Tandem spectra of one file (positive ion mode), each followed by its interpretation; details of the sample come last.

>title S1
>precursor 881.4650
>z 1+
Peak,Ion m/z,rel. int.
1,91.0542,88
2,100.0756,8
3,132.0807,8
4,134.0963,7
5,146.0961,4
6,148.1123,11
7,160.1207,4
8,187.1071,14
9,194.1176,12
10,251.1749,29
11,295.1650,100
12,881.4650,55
No confident match or formula. RT = 254 s

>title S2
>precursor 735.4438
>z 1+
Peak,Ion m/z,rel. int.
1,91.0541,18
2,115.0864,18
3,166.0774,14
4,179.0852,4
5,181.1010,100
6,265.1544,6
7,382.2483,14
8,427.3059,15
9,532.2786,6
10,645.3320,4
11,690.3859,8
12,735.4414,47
Unknown. RT = 251 s

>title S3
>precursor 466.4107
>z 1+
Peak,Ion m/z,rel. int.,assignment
1,85.1012,15,C6H13+
2,89.0597,100,
3,133.0858,52,
4,151.0968,6,C6H15O4+
5,177.1122,8,
6,239.1483,22,C10H23O6+
7,449.3835,23,C25H53O6+ (loss of NH3)
Tentatively CCCCCCCCCCCCCCCOCCOCCOCCOCCOCCO or a related isomer (C25H52O6, [M+NH4]+). RT = 451 s.
Ranked candidates for C25H52O6 [M+NH4]+: CCCCCCCCCCCCCCCOCCOCCOCCOCCOCCO: 0.53 | something else: 0.47

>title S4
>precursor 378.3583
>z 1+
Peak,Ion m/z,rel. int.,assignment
1,85.1012,16,C6H13+
2,89.0597,100,
3,90.9765,6,
4,107.0702,5,C4H11O3+
5,133.0858,29,
6,151.0964,77,C6H15O4+
7,195.9709,21,
8,263.9577,7,
9,361.3302,16,C21H45O4+ (loss of NH3)
Tentatively 2-[2-(2-pentadecoxyethoxy)ethoxy]ethanol, CCCCCCCCCCCCCCCOCCOCCOCCO or a related isomer (C21H44O4, [M+NH4]+). RT = 457 s.
Ranked candidates for C21H44O4 [M+NH4]+: 2-[2-(2-pentadecoxyethoxy)ethoxy]ethanol, CCCCCCCCCCCCCCCOCCOCCOCCO: 0.65 | something else: 0.35

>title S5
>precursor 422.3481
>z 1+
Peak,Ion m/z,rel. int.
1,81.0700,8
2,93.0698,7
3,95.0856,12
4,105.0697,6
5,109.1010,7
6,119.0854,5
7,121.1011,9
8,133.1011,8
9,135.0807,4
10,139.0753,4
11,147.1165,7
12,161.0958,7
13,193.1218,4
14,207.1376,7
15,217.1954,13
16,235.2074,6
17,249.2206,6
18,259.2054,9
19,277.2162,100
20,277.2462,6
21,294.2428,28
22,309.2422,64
Ranked ion formulas (unconfirmed): C22H48NO6+ (score 0.08, explains 63%). RT = 400 s

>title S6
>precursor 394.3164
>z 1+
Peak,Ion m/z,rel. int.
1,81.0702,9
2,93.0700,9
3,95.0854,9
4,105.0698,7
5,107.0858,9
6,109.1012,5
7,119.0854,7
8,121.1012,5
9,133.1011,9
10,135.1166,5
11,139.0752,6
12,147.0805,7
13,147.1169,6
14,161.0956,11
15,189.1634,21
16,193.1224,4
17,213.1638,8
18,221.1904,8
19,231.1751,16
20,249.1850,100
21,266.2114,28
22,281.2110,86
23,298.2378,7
Ranked ion formulas (unconfirmed): C20H44NO6+ (score 0.11, explains 70%). RT = 339 s

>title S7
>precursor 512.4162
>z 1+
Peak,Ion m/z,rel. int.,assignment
1,85.1014,18,C6H13+
2,89.0598,100,C4H9O2+
3,97.1011,5,C7H13+
4,117.0906,7,C6H13O2+
5,133.0858,46,C6H13O3+
6,177.1129,16,C8H17O4+
7,257.2475,7,C16H33O2+
8,327.2025,8,C14H31O8+
9,495.3878,16,C26H55O8+ (loss of NH3)
Tentatively Dodecylheptaglycol, CCCCCCCCCCCCOCCOCCOCCOCCOCCOCCOCCO or a related isomer (C26H54O8, [M+NH4]+). RT = 345 s.
Ranked candidates for C26H54O8 [M+NH4]+: Dodecylheptaglycol, CCCCCCCCCCCCOCCOCCOCCOCCOCCOCCOCCO: 0.70 | something else: 0.30

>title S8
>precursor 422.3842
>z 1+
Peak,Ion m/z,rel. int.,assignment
1,85.1012,17,C6H13+
2,89.0597,100,
3,133.0860,43,
4,151.0968,7,C6H15O4+
5,177.1120,8,
6,195.1228,48,C8H19O5+
7,405.3570,30,C23H49O5+ (loss of NH3)
Tentatively 2-[2-[2-(2-pentadecoxyethoxy)ethoxy]ethoxy]ethanol, CCCCCCCCCCCCCCCOCCOCCOCCOCCO or a related isomer (C23H48O5, [M+NH4]+). RT = 454 s.
Ranked candidates for C23H48O5 [M+NH4]+: 2-[2-[2-(2-pentadecoxyethoxy)ethoxy]ethoxy]ethanol, CCCCCCCCCCCCCCCOCCOCCOCCOCCO: 0.51 | something else: 0.49

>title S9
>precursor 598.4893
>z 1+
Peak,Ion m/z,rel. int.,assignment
1,85.1012,14,C6H13+
2,87.0440,5,C4H7O2+
3,89.0597,100,
4,97.1010,6,C7H13+
5,117.0909,5,C6H13O2+
6,133.0859,54,
7,136.1042,4,
8,177.1122,14,
9,299.2943,5,C19H39O2+
10,371.2281,6,C16H35O9+
11,581.4576,9,
12,598.4900,4,precursor
Tentatively CCCCCCCCCCCCCCCOCCOCCOCCOCCOCCOCCOCCOCCO or a related isomer (C31H64O9, [M+NH4]+). Likely class: Organooxygen compounds. RT = 441 s.
Ranked candidates for C31H64O9 [M+NH4]+: CCCCCCCCCCCCCCCOCCOCCOCCOCCOCCOCCOCCOCCO: 0.68 | something else: 0.32

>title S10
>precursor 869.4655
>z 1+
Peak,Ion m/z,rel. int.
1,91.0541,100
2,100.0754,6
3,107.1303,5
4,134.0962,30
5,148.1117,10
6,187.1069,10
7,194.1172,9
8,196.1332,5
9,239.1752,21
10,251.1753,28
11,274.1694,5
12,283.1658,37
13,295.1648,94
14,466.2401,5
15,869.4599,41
Unknown. RT = 254 s

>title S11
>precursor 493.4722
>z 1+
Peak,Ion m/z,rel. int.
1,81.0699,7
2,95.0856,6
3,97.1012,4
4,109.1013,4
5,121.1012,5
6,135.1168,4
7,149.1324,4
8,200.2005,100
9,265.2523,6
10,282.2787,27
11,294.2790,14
Ranked ion formulas (unconfirmed): C31H61N2O2+ (score 0.71, explains 88%). Assuming C31H61N2O2+: fragment formulas: 294.2790 C19H36NO+, 282.2787 C18H36NO+, 265.2523 C18H33O+, 200.2005 C12H26NO+, 149.1324 C11H17+, 135.1168 C10H15+, 121.1012 C9H13+, 109.1013 C8H13+, 97.1012 C7H13+, 95.0856 C7H11+, 81.0699 C6H9+. RT = 632 s

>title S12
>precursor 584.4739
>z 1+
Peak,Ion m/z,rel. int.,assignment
1,85.1012,12,C6H13+
2,89.0597,100,C4H9O2+
3,117.0911,8,C6H13O2+
4,133.0860,49,C6H13O3+
5,177.1125,17,C8H17O4+
6,285.2793,6,C18H37O2+
7,329.3043,5,
8,371.2294,6,C16H35O9+
9,567.4478,8,C30H63O9+ (loss of NH3)
Tentatively CCCCCCCCCCCCCCOCCOCCOCCOCCOCCOCCOCCOCCO or a related isomer (C30H62O9, [M+NH4]+). Likely class: Organooxygen compounds. RT = 405 s.
Ranked candidates for C30H62O9 [M+NH4]+: CCCCCCCCCCCCCCOCCOCCOCCOCCOCCOCCOCCOCCO: 0.65 | something else: 0.35

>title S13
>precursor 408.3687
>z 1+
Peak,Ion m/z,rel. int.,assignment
1,85.1012,14,C6H13+
2,89.0597,100,
3,107.0698,7,C4H11O3+
4,133.0856,37,
5,151.0967,7,C6H15O4+
6,177.1118,7,
7,195.1224,51,C8H19O5+
8,391.3410,28,C22H47O5+ (loss of NH3)
Tentatively 2-[2-[2-(2-tetradecoxyethoxy)ethoxy]ethoxy]ethanol, CCCCCCCCCCCCCCOCCOCCOCCOCCO or a related isomer (C22H46O5, [M+NH4]+). Likely class: Organooxygen compounds. RT = 417 s.
Ranked candidates for C22H46O5 [M+NH4]+: 2-[2-[2-(2-tetradecoxyethoxy)ethoxy]ethoxy]ethanol, CCCCCCCCCCCCCCOCCOCCOCCOCCO: 0.68 | something else: 0.32

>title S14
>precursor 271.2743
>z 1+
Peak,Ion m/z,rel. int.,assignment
1,240.2320,100,C15H30NO+ (loss of CH5N)
2,254.2480,14,C16H32NO+ (loss of NH3)
3,271.2742,38,precursor
Tentatively N-[3-(methylamino)propyl]dodecanamide, CCCCCCCCCCCC(=O)NCCCNC or a related isomer (C16H34N2O, [M+H]+). RT = 240 s.
Ranked candidates for C16H34N2O [M+H]+: N-[3-(methylamino)propyl]dodecanamide, CCCCCCCCCCCC(=O)NCCCNC: 0.67 | something else: 0.33

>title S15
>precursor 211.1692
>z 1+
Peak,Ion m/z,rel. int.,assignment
1,79.0543,11,C6H7+
2,80.9481,7,
3,81.0700,53,C6H9+
4,83.0856,34,C6H11+
5,85.0648,10,C5H9O+
6,91.0541,16,C7H7+
7,93.0698,29,C7H9+
8,95.0855,100,C7H11+
9,97.0647,16,C6H9O+
10,97.1011,28,C7H13+
11,105.0698,15,C8H9+
12,107.0853,15,C8H11+
13,109.1011,62,C8H13+
14,111.0804,9,C7H11O+
15,119.0853,36,
16,121.1008,7,C9H13+ (loss of C4H10O2)
17,123.0803,9,C8H11O+ (loss of C5H12O)
18,123.1161,5,C9H15+ (loss of C4H8O2)
19,133.1009,39,C10H13+ (loss of C3H10O2)
20,135.1166,14,C10H15+ (loss of C3H8O2)
21,137.0962,15,C9H13O+ (loss of C4H10O)
22,147.1170,19,C11H15+ (loss of C2H8O2)
23,149.1327,15,C11H17+ (loss of C2H6O2)
24,151.1476,16,C11H19+ (loss of C2H4O2)
25,175.1480,89,C13H19+ (loss of 2 H2O)
26,193.1584,26,C13H21O+ (loss of H2O)
27,211.1691,17,precursor
Probably FA 13:1;O, C13H24O3, as [M+H-H2O]+. RT = 255 s

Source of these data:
MS platform: Q Exactive
Study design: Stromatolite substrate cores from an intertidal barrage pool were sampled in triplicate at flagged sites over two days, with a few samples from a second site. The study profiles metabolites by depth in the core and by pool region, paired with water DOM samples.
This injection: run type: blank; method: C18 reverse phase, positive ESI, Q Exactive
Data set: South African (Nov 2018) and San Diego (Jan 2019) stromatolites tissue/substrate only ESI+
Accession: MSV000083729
